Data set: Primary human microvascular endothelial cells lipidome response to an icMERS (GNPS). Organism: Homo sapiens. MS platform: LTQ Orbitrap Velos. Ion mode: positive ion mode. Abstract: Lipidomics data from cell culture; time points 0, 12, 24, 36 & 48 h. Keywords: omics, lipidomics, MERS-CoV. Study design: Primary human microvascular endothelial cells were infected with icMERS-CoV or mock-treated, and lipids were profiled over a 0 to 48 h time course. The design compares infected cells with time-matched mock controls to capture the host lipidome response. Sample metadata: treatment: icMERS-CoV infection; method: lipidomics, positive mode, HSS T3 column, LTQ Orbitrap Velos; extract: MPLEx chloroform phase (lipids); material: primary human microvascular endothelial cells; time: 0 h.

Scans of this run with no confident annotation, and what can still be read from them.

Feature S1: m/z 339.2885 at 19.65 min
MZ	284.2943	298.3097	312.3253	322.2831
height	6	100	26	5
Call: The ion is C21H39O3+. A better scan would help confirm this. Much of the strong signal is not assigned to this ion.

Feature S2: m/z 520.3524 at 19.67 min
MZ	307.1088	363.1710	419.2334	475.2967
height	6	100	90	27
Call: Tentatively bis(2,4-ditert-butylphenyl) ethyl phosphate, CCOP(=O)(Oc1ccc(C(C)(C)C)cc1C(C)(C)C)Oc1ccc(C(C)(C)C)cc1C(C)(C)C (C30H47O4P, [M+NH4]+). A better scan would help confirm this.
Candidates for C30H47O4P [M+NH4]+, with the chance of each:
58% bis(2,4-ditert-butylphenyl) ethyl phosphate, CCOP(=O)(Oc1ccc(C(C)(C)C)cc1C(C)(C)C)Oc1ccc(C(C)(C)C)cc1C(C)(C)C
42% other
Annotated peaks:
307.1088: C16H20O4P+
363.1710: C20H28O4P+
419.2334: C24H36O4P+
475.2967: C28H44O4P+

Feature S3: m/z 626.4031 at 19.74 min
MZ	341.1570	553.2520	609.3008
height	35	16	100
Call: The ion is C37H56NO7+. A better scan would help confirm this. Much of the strong signal is not assigned to this ion.

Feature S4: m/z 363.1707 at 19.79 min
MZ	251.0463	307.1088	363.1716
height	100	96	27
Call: Likely formula C20H27O4P ([M+H]+, ion C20H28O4P+). Likely class: Organic phosphoric acids and derivatives.
Candidates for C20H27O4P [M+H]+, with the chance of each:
28% bis(4-tert-butylphenyl) hydrogen phosphate, CC(C)(C)c1ccc(OP(=O)(O)Oc2ccc(C(C)(C)C)cc2)cc1
8% bis(2-tert-butylphenyl) hydrogen phosphate, CC(C)(C)c1ccccc1OP(=O)(O)Oc1ccccc1C(C)(C)C
64% other
Annotated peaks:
251.0463: C12H12O4P+
307.1088: C16H20O4P+
363.1716: C20H28O4P+ (precursor)

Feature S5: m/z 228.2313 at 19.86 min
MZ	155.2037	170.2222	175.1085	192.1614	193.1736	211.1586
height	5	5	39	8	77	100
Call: Tentative composition C14H30NO+. A better scan would help confirm this.

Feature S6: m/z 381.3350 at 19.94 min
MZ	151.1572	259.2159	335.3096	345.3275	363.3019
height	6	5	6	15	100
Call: The ion is C24H45O3+. A better scan would help confirm this. Much of the strong signal is not assigned to this ion.

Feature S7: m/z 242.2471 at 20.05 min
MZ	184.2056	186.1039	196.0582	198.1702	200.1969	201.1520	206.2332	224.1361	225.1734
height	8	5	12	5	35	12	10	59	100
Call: Tentative composition C15H32NO+. A better scan would help confirm this.

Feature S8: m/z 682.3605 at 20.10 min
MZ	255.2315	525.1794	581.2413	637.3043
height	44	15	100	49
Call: Losses from the precursor: C2H7N to 637.3043. Tentative formulas, best first: C31H56NO15+, score 0.51. If C31H56NO15+: fragments: 637.3043 C29H49O15+, 581.2413 C25H41O15+, 525.1794 C21H33O15+, 255.2315 C16H31O2+.
